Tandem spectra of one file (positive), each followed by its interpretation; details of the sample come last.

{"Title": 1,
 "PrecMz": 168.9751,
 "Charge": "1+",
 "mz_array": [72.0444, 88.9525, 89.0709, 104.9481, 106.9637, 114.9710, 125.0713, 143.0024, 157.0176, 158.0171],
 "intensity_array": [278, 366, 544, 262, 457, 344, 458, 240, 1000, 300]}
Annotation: Reads as inorganic or metal-containing ion. Confidence 0.80. Retention time: 69 s.

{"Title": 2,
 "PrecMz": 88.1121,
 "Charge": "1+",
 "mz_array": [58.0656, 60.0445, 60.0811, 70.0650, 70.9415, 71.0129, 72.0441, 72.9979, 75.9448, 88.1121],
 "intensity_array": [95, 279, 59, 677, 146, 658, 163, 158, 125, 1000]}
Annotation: Ion C5H14N+, likely [M+H]+ of C5H13N; structure open. Retention time: 70 s.

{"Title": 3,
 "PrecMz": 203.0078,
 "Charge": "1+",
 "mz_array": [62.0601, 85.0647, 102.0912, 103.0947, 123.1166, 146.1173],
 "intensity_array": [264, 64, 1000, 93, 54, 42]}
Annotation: No annotation. Retention time: 89 s.

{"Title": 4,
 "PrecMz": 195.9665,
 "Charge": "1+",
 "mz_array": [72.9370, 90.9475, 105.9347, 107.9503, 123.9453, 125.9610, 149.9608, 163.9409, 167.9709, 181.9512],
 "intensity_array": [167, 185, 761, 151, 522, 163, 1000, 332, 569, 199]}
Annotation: Reads as inorganic or metal-containing ion. Confidence 0.80. Retention time: 90 s.

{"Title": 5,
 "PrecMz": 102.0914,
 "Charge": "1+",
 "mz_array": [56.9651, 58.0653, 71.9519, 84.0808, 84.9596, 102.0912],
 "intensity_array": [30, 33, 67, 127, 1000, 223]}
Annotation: Best ion formula, uncertain: C5H12NO+. Much of the strong signal is not assigned to this ion. Retention time: 92 s.

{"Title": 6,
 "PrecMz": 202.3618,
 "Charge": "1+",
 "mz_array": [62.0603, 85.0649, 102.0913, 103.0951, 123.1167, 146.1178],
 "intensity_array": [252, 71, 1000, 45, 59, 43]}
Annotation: No annotation. Retention time: 92 s.

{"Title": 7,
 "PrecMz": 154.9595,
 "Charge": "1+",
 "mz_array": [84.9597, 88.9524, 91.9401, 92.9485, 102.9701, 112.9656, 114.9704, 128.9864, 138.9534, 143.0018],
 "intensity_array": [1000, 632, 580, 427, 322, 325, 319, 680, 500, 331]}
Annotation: Reads as inorganic or metal-containing ion. Confidence 0.80. Retention time: 99 s.

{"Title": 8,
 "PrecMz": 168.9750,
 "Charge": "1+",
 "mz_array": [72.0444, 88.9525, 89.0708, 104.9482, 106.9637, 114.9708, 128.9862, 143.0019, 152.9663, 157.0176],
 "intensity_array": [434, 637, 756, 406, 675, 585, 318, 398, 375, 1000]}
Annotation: Reads as inorganic or metal-containing ion. Confidence 0.80. Retention time: 102 s.

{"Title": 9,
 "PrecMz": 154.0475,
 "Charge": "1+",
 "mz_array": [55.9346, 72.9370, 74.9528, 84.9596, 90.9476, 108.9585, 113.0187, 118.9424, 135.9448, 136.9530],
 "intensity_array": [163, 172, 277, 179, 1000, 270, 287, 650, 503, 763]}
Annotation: Reads as inorganic or metal-containing ion. Confidence 0.80. Retention time: 110 s.

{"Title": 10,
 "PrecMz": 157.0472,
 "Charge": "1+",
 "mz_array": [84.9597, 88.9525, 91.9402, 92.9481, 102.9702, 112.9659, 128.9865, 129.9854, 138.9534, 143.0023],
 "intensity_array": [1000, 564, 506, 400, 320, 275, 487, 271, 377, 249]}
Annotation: No annotation. Retention time: 114 s.

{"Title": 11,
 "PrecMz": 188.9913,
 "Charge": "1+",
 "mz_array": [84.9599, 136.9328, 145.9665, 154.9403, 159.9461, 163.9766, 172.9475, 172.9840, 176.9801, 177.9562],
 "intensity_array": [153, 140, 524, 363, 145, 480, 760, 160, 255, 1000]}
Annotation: Reads as inorganic or metal-containing ion. Confidence 0.80. Retention time: 134 s.

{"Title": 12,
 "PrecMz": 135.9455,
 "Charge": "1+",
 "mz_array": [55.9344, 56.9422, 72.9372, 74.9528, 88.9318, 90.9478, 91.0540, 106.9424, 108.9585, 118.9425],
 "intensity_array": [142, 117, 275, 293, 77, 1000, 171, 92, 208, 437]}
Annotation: Reads as inorganic or metal-containing ion. Confidence 0.80. Retention time: 137 s.

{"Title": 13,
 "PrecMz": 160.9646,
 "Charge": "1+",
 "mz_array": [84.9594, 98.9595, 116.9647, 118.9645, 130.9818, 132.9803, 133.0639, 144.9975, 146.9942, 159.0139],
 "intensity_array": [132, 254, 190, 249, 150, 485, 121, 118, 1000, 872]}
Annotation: Reads as inorganic or metal-containing ion. Confidence 0.80. Retention time: 138 s.

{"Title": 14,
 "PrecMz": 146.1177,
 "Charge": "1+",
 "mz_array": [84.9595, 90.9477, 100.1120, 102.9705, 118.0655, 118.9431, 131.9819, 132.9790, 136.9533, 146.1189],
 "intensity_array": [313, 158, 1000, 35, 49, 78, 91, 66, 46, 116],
 "ann": ["", "", "C6H14N+", "", "", "", "", "", "", "precursor"]}
Annotation: Composition C7H16NO2+; not identified further. Class: Carboxylic acids and derivatives. This scan alone may not settle the call. Confidence 0.95. Retention time: 150 s.

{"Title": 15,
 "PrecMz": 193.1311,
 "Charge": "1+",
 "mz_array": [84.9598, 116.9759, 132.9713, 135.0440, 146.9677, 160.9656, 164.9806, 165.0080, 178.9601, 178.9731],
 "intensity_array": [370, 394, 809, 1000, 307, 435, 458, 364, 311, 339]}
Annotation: Unassigned. Retention time: 156 s.

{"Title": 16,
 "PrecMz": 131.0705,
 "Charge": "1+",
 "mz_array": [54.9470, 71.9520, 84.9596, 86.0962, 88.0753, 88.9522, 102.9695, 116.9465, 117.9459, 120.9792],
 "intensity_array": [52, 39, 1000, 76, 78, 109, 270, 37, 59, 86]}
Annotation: Unknown. Retention time: 168 s.

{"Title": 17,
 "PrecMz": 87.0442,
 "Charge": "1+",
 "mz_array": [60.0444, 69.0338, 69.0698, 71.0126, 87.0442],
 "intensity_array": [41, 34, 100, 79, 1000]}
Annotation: Ion C4H7O2+, likely [M+H]+ of C4H6O2; structure open. Retention time: 169 s.

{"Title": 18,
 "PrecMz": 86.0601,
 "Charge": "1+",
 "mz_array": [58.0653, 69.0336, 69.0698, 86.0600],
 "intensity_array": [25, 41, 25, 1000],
 "ann": ["C3H8N+", "C4H5O+", "", "precursor"]}
Annotation: Ion C4H8NO+, likely [M+H]+ of C4H7NO; structure open. Confidence 0.89. Retention time: 169 s.
Chance of each structure: 2-Pyrrolidinone, OC1=NCCC1 as [M+H]+, p=27%; gamma-Aminobutyric acid, NCCCC(=O)O as [M+H-H2O]+, p=3%; other, p=70%

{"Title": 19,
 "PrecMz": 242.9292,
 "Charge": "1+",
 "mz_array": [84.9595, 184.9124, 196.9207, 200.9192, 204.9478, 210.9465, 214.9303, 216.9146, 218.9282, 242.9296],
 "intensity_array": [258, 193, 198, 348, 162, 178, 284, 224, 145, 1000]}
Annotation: Reads as inorganic or metal-containing ion. Confidence 0.80. Retention time: 185 s.

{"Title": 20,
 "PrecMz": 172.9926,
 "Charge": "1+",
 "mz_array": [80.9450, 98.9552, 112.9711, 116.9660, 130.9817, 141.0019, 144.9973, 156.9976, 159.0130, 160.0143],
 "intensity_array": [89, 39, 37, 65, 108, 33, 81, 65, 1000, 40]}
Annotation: Reads as inorganic or metal-containing ion. Confidence 0.80. Retention time: 194 s.

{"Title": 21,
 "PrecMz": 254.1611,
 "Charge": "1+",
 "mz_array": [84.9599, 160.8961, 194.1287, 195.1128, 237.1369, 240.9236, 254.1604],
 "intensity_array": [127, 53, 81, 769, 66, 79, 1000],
 "ann": ["", "", "C10H16N3O+", "C10H15N2O2+", "", "", "precursor"]}
Annotation: Tentatively Verpacamide A, NC(N)=NCCCC1NC(=O)C2CCCN2C1=O or a related isomer (C11H19N5O2, [M+H]+). Class: Carboxylic acids and derivatives. Confidence 0.57. Retention time: 195 s.
Chance of each structure for C11H19N5O2 [M+H]+: Verpacamide A, NC(N)=NCCCC1NC(=O)C2CCCN2C1=O, p=57%; other, p=43%

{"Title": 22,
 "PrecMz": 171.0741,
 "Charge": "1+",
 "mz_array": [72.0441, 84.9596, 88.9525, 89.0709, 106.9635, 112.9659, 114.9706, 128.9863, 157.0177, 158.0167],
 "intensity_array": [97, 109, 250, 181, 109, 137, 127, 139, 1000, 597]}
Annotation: Unknown. Retention time: 196 s.

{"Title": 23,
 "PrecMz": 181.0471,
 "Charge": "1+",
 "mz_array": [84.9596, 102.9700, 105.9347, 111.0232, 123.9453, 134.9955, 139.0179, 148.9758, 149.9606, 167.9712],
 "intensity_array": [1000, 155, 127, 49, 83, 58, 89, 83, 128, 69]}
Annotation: Best ion formula, uncertain: C7H10NaO4+. This ion alone may not settle the call. Much of the strong signal is not assigned to this ion. Retention time: 200 s.

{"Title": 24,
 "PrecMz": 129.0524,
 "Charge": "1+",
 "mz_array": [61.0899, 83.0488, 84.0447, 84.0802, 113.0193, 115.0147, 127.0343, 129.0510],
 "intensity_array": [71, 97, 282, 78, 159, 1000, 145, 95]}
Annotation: Likely magnesium adduct ion: MgC6H10Na+. Confidence 0.62. Retention time: 210 s.

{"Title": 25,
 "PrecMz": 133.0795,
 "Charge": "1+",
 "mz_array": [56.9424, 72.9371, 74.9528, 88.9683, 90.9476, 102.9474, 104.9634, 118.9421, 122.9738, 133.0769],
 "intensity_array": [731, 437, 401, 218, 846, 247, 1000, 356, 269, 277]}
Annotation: Reads as inorganic or metal-containing ion. Confidence 0.80. Retention time: 214 s.

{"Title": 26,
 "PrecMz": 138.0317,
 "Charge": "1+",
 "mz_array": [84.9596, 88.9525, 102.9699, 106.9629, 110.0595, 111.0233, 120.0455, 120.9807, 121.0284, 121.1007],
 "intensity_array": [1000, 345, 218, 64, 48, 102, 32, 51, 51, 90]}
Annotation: Likely calcium adduct ion: CaCH10N2O3+. Confidence 0.66. Retention time: 219 s.

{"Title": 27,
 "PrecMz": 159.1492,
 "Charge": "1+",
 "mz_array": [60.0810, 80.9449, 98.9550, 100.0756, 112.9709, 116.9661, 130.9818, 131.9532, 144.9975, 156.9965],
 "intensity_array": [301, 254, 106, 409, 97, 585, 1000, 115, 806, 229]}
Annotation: Best ion formula, uncertain: C8H19N2O+. Retention time: 219 s.

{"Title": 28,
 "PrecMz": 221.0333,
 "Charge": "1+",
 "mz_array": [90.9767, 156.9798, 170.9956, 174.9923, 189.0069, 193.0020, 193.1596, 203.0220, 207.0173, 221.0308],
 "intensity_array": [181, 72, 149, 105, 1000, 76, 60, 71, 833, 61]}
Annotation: Reads as metal adduct ion. Confidence 0.64. Retention time: 232 s.

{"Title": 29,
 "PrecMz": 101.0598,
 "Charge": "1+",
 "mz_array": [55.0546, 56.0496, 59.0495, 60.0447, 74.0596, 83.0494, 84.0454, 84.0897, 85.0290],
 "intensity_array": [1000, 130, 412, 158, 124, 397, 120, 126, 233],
 "ann": ["C4H7+", "", "C3H7O+", "", "", "C5H7O+", "", "", "C4H5O2+"]}
Annotation: Tentatively 5-valerolactone, O=C1CCCCO1 or a related isomer (C5H8O2, [M+H]+). Confidence 0.54. Retention time: 234 s.
Chance of each structure for C5H8O2 [M+H]+: 5-valerolactone, O=C1CCCCO1, p=30%; Gamma-Valerolactone, CC1CCC(=O)O1, p=6%; 4-pentenoic acid, C=CCCC(=O)O, p=4%; other, p=60%

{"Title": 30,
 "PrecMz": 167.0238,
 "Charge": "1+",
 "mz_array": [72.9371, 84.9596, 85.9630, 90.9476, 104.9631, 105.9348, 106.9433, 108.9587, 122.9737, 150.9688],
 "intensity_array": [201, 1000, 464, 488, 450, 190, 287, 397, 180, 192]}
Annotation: Reads as inorganic or metal-containing ion. Confidence 0.80. Retention time: 243 s.

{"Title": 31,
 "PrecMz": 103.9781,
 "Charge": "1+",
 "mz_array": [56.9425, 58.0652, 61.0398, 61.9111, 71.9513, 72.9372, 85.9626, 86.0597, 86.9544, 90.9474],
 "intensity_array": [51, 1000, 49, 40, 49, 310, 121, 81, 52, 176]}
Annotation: Not annotated. Retention time: 248 s.

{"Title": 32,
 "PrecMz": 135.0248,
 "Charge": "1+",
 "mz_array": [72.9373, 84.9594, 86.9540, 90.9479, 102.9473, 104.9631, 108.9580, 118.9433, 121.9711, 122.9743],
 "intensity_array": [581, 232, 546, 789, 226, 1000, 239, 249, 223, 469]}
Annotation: Reads as inorganic or metal-containing ion. Confidence 0.80. Retention time: 248 s.

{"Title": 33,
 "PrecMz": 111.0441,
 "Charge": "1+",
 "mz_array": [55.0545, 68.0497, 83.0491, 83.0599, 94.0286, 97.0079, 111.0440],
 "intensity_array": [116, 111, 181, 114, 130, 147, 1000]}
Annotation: Composition C6H7O2+; not identified further. May be an in-source fragment. Retention time: 255 s.

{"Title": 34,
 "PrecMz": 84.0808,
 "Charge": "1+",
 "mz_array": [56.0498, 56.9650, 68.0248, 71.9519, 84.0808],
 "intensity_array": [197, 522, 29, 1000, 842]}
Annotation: Composition C5H10N+; not identified further. Retention time: 255 s.

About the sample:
Organism: Mus musculus
Acquired on: Q Exactive HF
Material: pancreatic islets
Data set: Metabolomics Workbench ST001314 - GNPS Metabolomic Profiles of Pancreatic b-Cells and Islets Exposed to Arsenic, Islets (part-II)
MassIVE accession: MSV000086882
